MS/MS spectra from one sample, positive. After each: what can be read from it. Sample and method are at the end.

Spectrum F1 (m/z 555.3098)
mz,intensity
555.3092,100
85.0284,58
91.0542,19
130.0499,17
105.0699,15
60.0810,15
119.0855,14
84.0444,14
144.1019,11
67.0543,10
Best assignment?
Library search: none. Ranked ion formulas (unconfirmed): C28H47N2O7S+ (100% of fragment height). Under C28H47N2O7S+: peaks explained: 144.1019 C7H14NO2+, 130.0499 C5H8NO3+, 119.0855 C9H11+, 105.0699 C8H9+, 91.0542 C7H7+, 85.0284 C4H5O2+, 84.0444 C4H6NO+, 67.0543 C5H7+, 60.0810 C3H10N+. Elutes at 5.8 min.

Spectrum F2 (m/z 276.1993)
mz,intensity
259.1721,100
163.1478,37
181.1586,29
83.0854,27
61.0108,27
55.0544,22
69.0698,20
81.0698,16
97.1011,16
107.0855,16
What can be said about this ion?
Tentative composition C14H30NO2S+. This scan alone may not settle the call. Confidence 0.74. Elutes at 5.8 min.
Fragment ions: 55.0544 = C4H7+; 61.0108 = C2H5S+; 69.0698 = C5H9+; 81.0698 = C6H9+; 83.0854 = C6H11+; 97.1011 = C7H13+; 107.0855 = C8H11+; 163.1478 = C12H19+; 181.1586 = C12H21O+ loss of C2H9NOS; 259.1721 = C14H27O2S+ loss of NH3
Possible structures for C14H26O2S [M+NH4]+ (probability): CCCCCCCCCC1CC(=O)OCCS1 (in silico): 10%; not listed: 90%

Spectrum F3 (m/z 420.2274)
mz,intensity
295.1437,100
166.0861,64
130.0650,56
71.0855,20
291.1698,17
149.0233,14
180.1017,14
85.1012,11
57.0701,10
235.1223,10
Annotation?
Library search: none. Ranked ion formulas (unconfirmed): C25H30N3O3+ (100% of fragment height). If right, neutral C25H29N3O3, [M+H]+. Under C25H30N3O3+: main product ions: 295.1437 C18H19N2O2+, 291.1698 C16H23N2O3+, 235.1223 C16H15N2+, 180.1017 C10H14NO2+, 166.0861 C9H12NO2+, 149.0233 C8H5O3+, 130.0650 C9H8N+, 85.1012 C6H13+, 71.0855 C5H11+, 57.0701 C4H9+. Elutes at 5.8 min.

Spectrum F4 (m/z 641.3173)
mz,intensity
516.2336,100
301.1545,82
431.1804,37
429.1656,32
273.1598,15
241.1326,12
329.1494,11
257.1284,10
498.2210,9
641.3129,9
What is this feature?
Tentative composition C33H45N4O9+. This ion alone may not settle the call. Confidence 0.59. Elutes at 5.8 min.
Fragment ions: 241.1326 = C15H17N2O+; 257.1284 = C15H17N2O2+; 273.1598 = C16H21N2O2+; 301.1545 = C17H21N2O3+; 329.1494 = C18H21N2O4+; 429.1656 = C22H25N2O7+; 431.1804 = C22H27N2O7+; 516.2336 = C26H34N3O8+; 641.3129 = precursor

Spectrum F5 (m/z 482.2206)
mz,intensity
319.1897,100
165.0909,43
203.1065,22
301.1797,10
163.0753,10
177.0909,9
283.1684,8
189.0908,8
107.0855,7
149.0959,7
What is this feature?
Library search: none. Ranked ion formulas (unconfirmed): C24H36NO7S+ (97% of fragment height). Under C24H36NO7S+: fragment formulas: 319.1897 C19H27O4+, 301.1797 C19H25O3+, 283.1684 C19H23O2+, 203.1065 C13H15O2+, 189.0908 C12H13O2+, 177.0909 C11H13O2+, 165.0909 C10H13O2+, 163.0753 C10H11O2+, 149.0959 C10H13O+, 107.0855 C8H11+. Elutes at 5.9 min.

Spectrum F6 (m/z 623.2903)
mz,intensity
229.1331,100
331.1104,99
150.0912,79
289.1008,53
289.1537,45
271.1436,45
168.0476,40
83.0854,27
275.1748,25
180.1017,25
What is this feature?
Tentative composition C33H43N4O6S+. Confidence 0.65. Elutes at 5.9 min.
Fragment ions: 83.0854 = C6H11+; 150.0912 = C9H12NO+; 168.0476 = C8H10NOS+; 180.1017 = C10H14NO2+; 229.1331 = C14H17N2O+; 275.1748 = C16H23N2O2+; 289.1537 = C16H21N2O3+

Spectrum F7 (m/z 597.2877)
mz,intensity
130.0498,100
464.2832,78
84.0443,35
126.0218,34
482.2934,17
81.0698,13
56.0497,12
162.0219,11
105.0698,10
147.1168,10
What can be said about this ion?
Likely Taurochenodeoxycholic acid 3-sulfate, CC(CCC(=O)NCCS(=O)(=O)O)C1CCC2C3C(O)CC4CC(OS(=O)(=O)O)CCC4(C)C3CCC12C or a close isomer (C26H45NO9S2, [M+NH4]+). Likely class: Steroids and steroid derivatives. Confidence 0.76. Elutes at 5.9 min.
Fragment ions: 56.0497 = C3H6N+; 81.0698 = C6H9+; 84.0443 = C4H6NO+; 105.0698 = C8H9+; 126.0218 = C2H8NO3S+; 130.0498 = C5H8NO3+; 147.1168 = C11H15+; 162.0219 = C5H8NO3S+
Possible structures for C26H45NO9S2 [M+NH4]+ (probability): Taurochenodeoxycholic acid 3-sulfate, CC(CCC(=O)NCCS(=O)(=O)O)C1CCC2C3C(O)CC4CC(OS(=O)(=O)O)CCC4(C)C3CCC12C: 11%; Taurochenodeoxycholic acid 7-sulfate, CC(CCC(=O)NCCS(=O)(=O)O)C1CCC2C3C(OS(=O)(=O)O)CC4CC(O)CCC4(C)C3CCC12C: 5%; not listed: 84%

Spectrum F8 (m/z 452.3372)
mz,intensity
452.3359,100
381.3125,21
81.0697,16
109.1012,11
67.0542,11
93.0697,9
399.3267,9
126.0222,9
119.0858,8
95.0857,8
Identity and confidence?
Tentative composition C26H46NO5+. This scan alone may not settle the call. Confidence 0.75. Elutes at 6.0 min.
Fragment ions: 67.0542 = C5H7+; 81.0697 = C6H9+; 93.0697 = C7H9+; 95.0857 = C7H11+; 109.1012 = C8H13+; 119.0858 = C9H11+; 452.3359 = precursor

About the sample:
Species: Mus musculus
Instrument: Q Exactive
Study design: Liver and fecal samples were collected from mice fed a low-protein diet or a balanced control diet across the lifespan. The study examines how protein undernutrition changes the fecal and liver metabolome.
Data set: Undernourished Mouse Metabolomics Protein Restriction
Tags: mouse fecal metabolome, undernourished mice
